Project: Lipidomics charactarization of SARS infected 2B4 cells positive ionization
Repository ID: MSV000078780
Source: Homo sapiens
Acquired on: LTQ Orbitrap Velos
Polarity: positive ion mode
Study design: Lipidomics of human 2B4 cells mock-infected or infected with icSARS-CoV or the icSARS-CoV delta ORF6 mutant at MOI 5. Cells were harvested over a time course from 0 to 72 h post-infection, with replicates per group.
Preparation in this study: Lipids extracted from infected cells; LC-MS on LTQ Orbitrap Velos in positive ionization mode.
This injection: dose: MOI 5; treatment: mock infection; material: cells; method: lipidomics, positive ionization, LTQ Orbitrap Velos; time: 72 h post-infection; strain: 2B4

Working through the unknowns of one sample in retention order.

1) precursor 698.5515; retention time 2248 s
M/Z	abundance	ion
264.2384	6
272.2410	2
506.5334	5
518.5233	100	C35H68NO+
519.1804	4
520.5363	13
536.5414	37
680.5531	1
Interpretation: Probably HexCer 34:2;O2, C40H75NO8, as [M+H]+. This scan alone may not settle the call. Estimated probability 0.85.

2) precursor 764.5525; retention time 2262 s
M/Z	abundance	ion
184.0267	100	C8H9O3P+•
480.3599	3
524.3154	11
623.5104	65	C38H72O4P+
Interpretation: Ion formula probably C44H79NO7P+. This scan alone may not settle the call. Estimated probability 0.54.

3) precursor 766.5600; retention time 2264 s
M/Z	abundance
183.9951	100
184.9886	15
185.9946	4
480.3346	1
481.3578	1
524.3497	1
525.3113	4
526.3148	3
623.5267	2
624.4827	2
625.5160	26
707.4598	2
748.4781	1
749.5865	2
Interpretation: Ion formula probably C44H79NO7P+. The selected precursor is its M+2 isotope peak.

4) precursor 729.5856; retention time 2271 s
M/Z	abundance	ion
184.0426	100
546.4803	5
588.5368	12
669.5272	4	C38H74N2O5P+ loss of C3H8O
670.4817	40
711.6063	15
Interpretation: Ion C41H82N2O6P+, likely [M+H]+ of C41H81N2O6P; structure open. This scan alone may not settle the call. Estimated probability 0.79.

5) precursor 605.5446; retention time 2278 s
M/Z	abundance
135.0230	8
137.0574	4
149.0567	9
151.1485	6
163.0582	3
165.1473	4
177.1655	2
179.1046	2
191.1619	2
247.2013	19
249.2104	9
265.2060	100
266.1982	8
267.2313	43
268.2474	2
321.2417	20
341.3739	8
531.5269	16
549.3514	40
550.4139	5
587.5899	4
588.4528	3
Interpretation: Ion formula probably C39H73O4+. This scan alone may not settle the call.

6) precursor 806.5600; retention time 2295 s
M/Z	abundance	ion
184.0273	100	C8H9O3P+•
496.4170	2
550.3329	1
621.7429	1
622.5556	3
623.5172	3
745.5312	1
746.5388	23	C44H77NO6P+ loss of C2H4O2
747.5032	13
Interpretation: Ion C46H81NO8P+, likely [M+H]+ of C46H80NO8P; structure open. Class: Glycerophospholipids. Estimated probability 0.83.

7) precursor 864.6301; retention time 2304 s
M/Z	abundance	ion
522.5244	8
540.5568	100	C39H72+•
702.5765	13	C44H78O6+•
732.5972	3
733.5844	14	C44H79NO7+•
846.6762	2
Interpretation: Ion C46H90NO13+, likely [M+H]+ of C46H89NO13; structure open. This scan alone may not settle the call. Estimated probability 0.85.

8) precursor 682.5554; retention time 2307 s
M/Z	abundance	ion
256.2171	2
264.2187	66
264.8391	3
282.2381	1
444.3240	2
490.5128	4
502.4924	100	C34H64NO+
503.1724	3
504.5099	13	C34H66NO+
520.4963	35	C38H64+•
521.1884	1
Interpretation: Tentatively the lipid HexCer 34:1;O2 (C40H77NO8, [M+H-H2O]+). This scan alone may not settle the call. Estimated probability 0.70.

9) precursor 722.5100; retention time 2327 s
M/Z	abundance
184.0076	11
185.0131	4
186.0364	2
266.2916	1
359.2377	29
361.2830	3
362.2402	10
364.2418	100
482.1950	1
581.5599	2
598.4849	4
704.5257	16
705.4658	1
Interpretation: Ion formula C41H73NO7P+; adduct and structure open. This scan alone may not settle the call.

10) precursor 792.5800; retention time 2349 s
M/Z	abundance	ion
184.0328	57
184.8434	2
508.3918	1
607.6089	4
649.5648	7	C41H78O3P+
650.5600	12	C40H77NO3P+
651.5701	100	C44H75O3+
652.8171	1
Interpretation: Ion formula probably C46H83NO7P+. This scan alone may not settle the call. Estimated probability 0.78.

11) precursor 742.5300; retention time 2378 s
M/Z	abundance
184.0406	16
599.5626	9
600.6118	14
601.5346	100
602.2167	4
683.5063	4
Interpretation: Ion formula probably C39H78NNaO8P+. This scan alone may not settle the call.

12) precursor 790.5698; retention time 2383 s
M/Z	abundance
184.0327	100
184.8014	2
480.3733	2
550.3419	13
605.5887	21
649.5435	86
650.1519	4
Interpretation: Ion formula probably C46H81NO7P+. This scan alone may not settle the call.

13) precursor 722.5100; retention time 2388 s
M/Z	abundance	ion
184.0481	6
185.0184	2
266.2588	2
359.2360	32	C26H31O+
364.2385	100
365.1027	2
581.5026	2
704.5162	16
Interpretation: Ion C41H73NO7P+, likely [M+H]+ of C41H72NO7P; structure open. This scan alone may not settle the call. Estimated probability 0.72.

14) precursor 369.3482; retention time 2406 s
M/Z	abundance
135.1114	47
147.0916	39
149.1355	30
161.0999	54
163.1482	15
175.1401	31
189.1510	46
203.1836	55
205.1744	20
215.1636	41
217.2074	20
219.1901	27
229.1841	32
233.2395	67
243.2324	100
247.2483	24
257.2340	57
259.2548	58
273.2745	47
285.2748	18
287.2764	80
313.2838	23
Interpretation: Ion formula probably C27H45+. This scan alone may not settle the call. Some main peaks are unassigned, so the spectrum may be mixed.

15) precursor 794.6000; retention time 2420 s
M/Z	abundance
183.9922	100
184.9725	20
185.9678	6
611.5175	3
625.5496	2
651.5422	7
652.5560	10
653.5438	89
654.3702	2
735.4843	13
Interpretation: Ion formula probably C46H85NO7P+.

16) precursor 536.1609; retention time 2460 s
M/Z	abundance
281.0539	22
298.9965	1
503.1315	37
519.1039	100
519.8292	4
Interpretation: Likely siloxane background ion. This scan alone may not settle the call. Estimated probability 0.93.

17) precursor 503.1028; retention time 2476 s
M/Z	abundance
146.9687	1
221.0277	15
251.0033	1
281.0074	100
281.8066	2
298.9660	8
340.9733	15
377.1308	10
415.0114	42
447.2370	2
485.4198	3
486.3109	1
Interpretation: Likely siloxane background ion. This scan alone may not settle the call. Estimated probability 0.93.

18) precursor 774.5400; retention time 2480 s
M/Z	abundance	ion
184.0204	8
185.0233	2
292.2734	1
385.2779	33
390.2715	100	C24H38O4+•
391.2222	1
508.3970	2
633.6041	4
756.5627	12
Interpretation: Ion formula probably C45H77NO7P+. This scan alone may not settle the call. Estimated probability 0.78.

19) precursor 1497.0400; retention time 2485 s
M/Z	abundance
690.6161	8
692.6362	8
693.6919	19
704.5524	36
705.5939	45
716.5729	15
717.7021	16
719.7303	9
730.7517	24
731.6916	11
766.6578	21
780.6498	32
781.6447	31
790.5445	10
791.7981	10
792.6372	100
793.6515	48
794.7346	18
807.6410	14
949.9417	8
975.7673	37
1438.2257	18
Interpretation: Ion formula probably C83H152NO17P2+. This scan alone may not settle the call. Some main peaks are unassigned, so the spectrum may be mixed.

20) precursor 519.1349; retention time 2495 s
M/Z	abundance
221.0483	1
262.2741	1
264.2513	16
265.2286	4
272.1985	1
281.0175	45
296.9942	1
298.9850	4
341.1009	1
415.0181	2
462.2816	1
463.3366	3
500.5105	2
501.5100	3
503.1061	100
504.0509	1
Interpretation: Likely siloxane background ion. This scan alone may not settle the call. Estimated probability 0.93.

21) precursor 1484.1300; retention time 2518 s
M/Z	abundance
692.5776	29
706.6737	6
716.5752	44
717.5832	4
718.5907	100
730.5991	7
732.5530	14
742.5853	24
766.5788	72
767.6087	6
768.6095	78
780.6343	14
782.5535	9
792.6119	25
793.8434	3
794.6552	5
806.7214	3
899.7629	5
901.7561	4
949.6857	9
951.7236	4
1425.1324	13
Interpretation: Ion formula probably C84H161N2O14P2+. This ion alone may not settle the call. Some main peaks are unassigned, so the spectrum may be mixed.

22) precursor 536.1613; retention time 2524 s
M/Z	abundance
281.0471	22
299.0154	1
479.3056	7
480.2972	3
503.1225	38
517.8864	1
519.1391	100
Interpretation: Likely siloxane background ion. This scan alone may not settle the call. Estimated probability 0.93.
